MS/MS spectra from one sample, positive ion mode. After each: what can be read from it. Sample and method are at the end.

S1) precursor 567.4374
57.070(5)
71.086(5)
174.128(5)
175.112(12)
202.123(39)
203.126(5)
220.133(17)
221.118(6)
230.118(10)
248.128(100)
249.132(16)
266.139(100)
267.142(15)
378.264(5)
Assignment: Best ion formula, uncertain: C32H59N2O6+. Confidence 0.66. Eluted at 7.3 min.

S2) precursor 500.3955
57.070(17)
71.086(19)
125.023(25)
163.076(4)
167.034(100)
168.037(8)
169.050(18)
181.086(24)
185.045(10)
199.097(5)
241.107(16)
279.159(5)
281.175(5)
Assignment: Likely formula C28H50O6 ([M+NH4]+, ion C28H54NO6+). A better scan would help confirm this. Confidence 0.83. Eluted at 7.4 min.

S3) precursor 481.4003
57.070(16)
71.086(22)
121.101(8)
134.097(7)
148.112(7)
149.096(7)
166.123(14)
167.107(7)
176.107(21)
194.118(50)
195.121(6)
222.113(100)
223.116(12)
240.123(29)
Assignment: Peaks explained: 240.123 C12H18NO4+, 222.113 C12H16NO3+, 194.118 C11H16NO2+, 71.086 C5H11+. Likely formula C28H49NO4 ([M+NH4]+, ion C28H53N2O4+). Confidence 0.80. Eluted at 7.2 min.

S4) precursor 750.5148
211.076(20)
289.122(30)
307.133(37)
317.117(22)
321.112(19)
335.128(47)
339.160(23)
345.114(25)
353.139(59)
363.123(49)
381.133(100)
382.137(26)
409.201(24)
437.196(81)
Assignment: Formula: undetermined. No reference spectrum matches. Eluted at 7.4 min.

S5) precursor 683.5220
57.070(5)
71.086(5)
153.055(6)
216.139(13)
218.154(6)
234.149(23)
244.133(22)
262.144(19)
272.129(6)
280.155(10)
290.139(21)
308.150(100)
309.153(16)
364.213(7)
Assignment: Peaks explained: 308.150 C16H22NO5+, 290.139 C16H20NO4+, 244.133 C15H18NO2+, 234.149 C14H20NO2+. Best ion formula, uncertain: C38H71N2O8+. Confidence 0.58. Eluted at 7.4 min.

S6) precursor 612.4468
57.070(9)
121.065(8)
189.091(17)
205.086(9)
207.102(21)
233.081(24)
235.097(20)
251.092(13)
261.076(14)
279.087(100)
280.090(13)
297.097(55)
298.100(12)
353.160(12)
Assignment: Fragment formulas: 297.097 C14H17O7+, 279.087 C14H15O6+, 233.081 C13H13O4+. Best ion formula, uncertain: C34H62NO8+. Confidence 0.54. Eluted at 7.4 min.

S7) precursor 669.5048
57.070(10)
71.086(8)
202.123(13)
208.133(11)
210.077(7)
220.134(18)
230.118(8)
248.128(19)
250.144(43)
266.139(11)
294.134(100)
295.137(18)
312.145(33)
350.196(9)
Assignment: Small ions: 71.086 C5H11+, 57.070 C4H9+. Ranked ion formulas (unconfirmed): C37H69N2O8+, score 0.33. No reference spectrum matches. Eluted at 7.4 min.

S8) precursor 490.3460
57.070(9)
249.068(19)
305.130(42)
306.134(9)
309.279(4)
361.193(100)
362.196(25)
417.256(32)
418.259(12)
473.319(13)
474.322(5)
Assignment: Mass differences fit NH3 to 473.319. Best ion formula, uncertain: C29H49NO3P+. A better scan would help confirm this. Confidence 0.61. Eluted at 7.2 min.
Structure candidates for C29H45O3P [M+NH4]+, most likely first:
  bis(2,4-ditert-butylphenyl) methyl phosphite, COP(Oc1ccc(C(C)(C)C)cc1C(C)(C)C)Oc1ccc(C(C)(C)C)cc1C(C)(C)C, p=22%
  CC(C)(C)c1ccc(OP(C)(=O)Oc2ccc(C(C)(C)C)cc2C(C)(C)C)c(C(C)(C)C)c1, p=6%
  something else, p=72%

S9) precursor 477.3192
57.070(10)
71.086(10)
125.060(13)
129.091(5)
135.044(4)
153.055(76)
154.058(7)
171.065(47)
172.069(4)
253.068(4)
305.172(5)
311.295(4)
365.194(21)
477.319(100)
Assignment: Likely formula C26H46O6 ([M+Na]+, ion C26H46NaO6+). Confidence 0.86. Eluted at 7.1 min.
Structure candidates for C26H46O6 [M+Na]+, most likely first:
  CCCCC(CC)COC(=O)C1CCC(OC(C)=O)CC1C(=O)OCC(CC)CCCC (in silico), p=6%
  CCCCC(CC)COC(=O)C1CC(OC(C)=O)CC(C(=O)OCC(CC)CCCC)C1 (in silico), p=4%
  something else, p=90%

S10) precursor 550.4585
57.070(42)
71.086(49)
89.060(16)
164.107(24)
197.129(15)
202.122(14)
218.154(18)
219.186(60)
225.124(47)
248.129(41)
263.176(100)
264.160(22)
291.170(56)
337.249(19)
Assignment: Small ions: 164.107 C10H14NO+, 71.086 C5H11+, 57.070 C4H9+. Ranked ion formulas (unconfirmed): C32H60N3O4+, score 0.40. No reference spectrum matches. Eluted at 7.2 min.

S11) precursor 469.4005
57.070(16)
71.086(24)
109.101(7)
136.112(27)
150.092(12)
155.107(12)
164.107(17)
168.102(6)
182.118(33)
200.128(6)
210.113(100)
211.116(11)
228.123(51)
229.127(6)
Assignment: Best ion formula, uncertain: C27H53N2O4+. Another ion of the same compound would help confirm this. Confidence 0.61. Eluted at 7.1 min.

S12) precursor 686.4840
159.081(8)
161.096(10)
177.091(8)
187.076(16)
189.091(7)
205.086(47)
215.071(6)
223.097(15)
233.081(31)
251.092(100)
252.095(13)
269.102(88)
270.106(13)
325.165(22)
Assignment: Peaks explained: 269.102 C13H17O6+, 251.092 C13H15O5+. Likely formula C37H64O10 ([M+NH4]+, ion C37H68NO10+). Confidence 0.74. Eluted at 7.4 min.

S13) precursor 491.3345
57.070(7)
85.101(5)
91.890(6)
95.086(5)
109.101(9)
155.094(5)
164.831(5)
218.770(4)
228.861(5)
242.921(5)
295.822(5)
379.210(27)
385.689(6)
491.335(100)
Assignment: Best ion formula, uncertain: C27H48NaO6+. Another ion of the same compound would help confirm this. Confidence 0.72. Eluted at 7.3 min.

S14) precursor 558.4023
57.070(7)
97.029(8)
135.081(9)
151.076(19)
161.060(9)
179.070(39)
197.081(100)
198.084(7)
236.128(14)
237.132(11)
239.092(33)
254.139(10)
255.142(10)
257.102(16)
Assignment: Fragments: 239.092 C12H15O5+, 197.081 C10H13O4+, 179.070 C10H11O3+, 151.076 C9H11O2+. Likely formula C30H52O8 ([M+NH4]+, ion C30H56NO8+). Confidence 0.81. Eluted at 7.2 min.

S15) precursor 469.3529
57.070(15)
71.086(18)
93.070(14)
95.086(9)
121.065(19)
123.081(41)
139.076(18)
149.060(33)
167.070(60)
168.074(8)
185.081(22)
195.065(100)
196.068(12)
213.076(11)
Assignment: Likely formula C27H48O6 ([M+H]+, ion C27H49O6+). Confidence 0.74. Eluted at 7.3 min.

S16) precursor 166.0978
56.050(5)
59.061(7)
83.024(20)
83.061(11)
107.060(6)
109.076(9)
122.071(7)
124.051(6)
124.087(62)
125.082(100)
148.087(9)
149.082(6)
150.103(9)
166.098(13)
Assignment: Mass differences fit C2H2O to 124.087. Fragments: 124.087 C6H10N3+, 83.024 C3H3N2O+. Likely formula C8H11N3O ([M+H]+, ion C8H12N3O+). Eluted at 7.3 min.

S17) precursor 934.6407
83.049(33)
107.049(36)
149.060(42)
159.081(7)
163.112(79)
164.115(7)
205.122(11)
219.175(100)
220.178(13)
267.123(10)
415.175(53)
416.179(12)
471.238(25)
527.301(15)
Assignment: Fragments: 415.175 C23H27O7+, 219.175 C15H23O+, 163.112 C11H15O+. [M+NH4]+ of C56H84O10; best candidate, uncertain: CC(C)(C)c1cc(CCC(=O)OCC(CO)(COC(=O)CCc2cc(C(C)(C)C)c(O)c(C(C)(C)C)c2)COC(=O)CCc2cc(C(C)(C)C)c(O)c(C(C)(C)C)c2)cc(C(C)(C)C)c1O. Likely class: Benzene and substituted derivatives. Confidence 0.68. Eluted at 7.3 min.
Structure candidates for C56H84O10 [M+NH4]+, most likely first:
  CC(C)(C)c1cc(CCC(=O)OCC(CO)(COC(=O)CCc2cc(C(C)(C)C)c(O)c(C(C)(C)C)c2)COC(=O)CCc2cc(C(C)(C)C)c(O)c(C(C)(C)C)c2)cc(C(C)(C)C)c1O, p=68%
  something else, p=32%

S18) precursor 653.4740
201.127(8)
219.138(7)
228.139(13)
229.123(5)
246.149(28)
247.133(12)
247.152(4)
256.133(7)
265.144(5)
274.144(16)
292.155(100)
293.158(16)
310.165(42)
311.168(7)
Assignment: Fragment formulas: 310.165 C16H24NO5+, 292.155 C16H22NO4+. Best ion formula, uncertain: C36H65N2O8+. Confidence 0.70. Eluted at 7.2 min.

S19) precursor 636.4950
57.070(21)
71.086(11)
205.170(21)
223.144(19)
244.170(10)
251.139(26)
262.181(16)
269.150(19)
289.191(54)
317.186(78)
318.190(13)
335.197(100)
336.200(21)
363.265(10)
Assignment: Small ions: 71.086 C5H11+. Ranked ion formulas (unconfirmed): C36H66N3O6+, score 0.25. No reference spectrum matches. Eluted at 7.1 min.

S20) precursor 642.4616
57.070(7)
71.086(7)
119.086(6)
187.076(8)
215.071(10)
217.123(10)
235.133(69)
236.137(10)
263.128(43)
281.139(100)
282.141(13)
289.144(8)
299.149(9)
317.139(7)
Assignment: Small ions: 119.086 C9H11+, 71.086 C5H11+. Formula: undetermined. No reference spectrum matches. Eluted at 7.3 min.

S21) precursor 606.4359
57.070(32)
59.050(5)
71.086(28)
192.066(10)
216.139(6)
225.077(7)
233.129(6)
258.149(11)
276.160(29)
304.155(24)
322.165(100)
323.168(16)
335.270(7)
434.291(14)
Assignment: Small ions: 71.086 C5H11+, 59.050 C3H7O+. Formula: undetermined. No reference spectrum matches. Eluted at 7.4 min.

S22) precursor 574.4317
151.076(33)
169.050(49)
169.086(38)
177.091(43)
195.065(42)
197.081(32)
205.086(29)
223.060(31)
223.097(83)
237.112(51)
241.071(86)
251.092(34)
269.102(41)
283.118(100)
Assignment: Fragment formulas: 283.118 C14H19O6+, 241.071 C11H13O6+, 237.112 C13H17O4+, 223.097 C12H15O4+. Likely formula C31H56O8 ([M+NH4]+, ion C31H60NO8+). Confidence 0.74. Eluted at 7.3 min.

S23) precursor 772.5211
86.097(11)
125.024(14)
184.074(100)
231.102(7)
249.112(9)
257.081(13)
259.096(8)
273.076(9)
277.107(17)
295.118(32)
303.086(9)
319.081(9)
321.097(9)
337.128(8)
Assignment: Small ions: 125.024 C6H5O3+, 86.097 C5H12N+. Formula: undetermined. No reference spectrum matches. Eluted at 7.3 min.

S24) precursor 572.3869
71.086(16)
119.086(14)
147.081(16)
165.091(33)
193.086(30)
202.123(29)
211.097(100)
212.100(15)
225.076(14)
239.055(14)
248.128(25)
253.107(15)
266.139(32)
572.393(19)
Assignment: Small ions: 165.091 C10H13O2+, 119.086 C9H11+, 71.086 C5H11+. Formula: undetermined. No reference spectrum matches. Eluted at 7.2 min.

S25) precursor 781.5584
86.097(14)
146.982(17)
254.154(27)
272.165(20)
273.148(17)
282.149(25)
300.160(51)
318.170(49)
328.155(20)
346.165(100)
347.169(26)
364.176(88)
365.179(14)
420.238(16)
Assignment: Small ions: 86.097 C5H12N+. Formula: undetermined. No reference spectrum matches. Eluted at 7.5 min.

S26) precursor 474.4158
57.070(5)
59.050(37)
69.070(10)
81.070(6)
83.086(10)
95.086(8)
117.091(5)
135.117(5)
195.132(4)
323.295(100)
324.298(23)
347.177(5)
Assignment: Small ions: 83.086 C6H11+, 69.070 C5H9+, 59.050 C3H7O+. Ranked ion formulas (unconfirmed): C27H56NO5+, score 0.44. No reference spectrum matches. Eluted at 7.4 min.

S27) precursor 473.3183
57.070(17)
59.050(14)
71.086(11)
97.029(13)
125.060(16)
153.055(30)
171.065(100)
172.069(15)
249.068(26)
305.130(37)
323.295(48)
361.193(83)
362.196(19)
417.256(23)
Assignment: Mass differences fit C4H8 to 417.256. Assigned ions: 361.193 C21H30O3P+, 305.130 C17H22O3P+. Best ion formula, uncertain: C29H46O3P+. Eluted at 7.3 min.

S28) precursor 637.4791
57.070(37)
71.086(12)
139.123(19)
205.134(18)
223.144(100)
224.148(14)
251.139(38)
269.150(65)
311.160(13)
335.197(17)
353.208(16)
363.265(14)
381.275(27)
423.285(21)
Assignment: Assigned ions: 269.150 C13H21N2O4+, 251.139 C13H19N2O3+, 223.144 C12H19N2O2+, 57.070 C4H9+. Best ion formula, uncertain: C36H65N2O7+. Confidence 0.50. Eluted at 7.3 min.

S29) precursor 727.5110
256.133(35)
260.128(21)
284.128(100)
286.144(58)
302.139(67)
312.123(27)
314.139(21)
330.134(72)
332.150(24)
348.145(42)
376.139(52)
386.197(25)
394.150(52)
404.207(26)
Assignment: Best ion formula, uncertain: C39H71N2O10+. Another ion of the same compound would help confirm this. Confidence 0.59. Eluted at 7.1 min.

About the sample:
Organism: Mus musculus
Acquired on: Q Exactive
This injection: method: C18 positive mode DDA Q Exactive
Study: Maternal Infant Mouse Antibiotics
MassIVE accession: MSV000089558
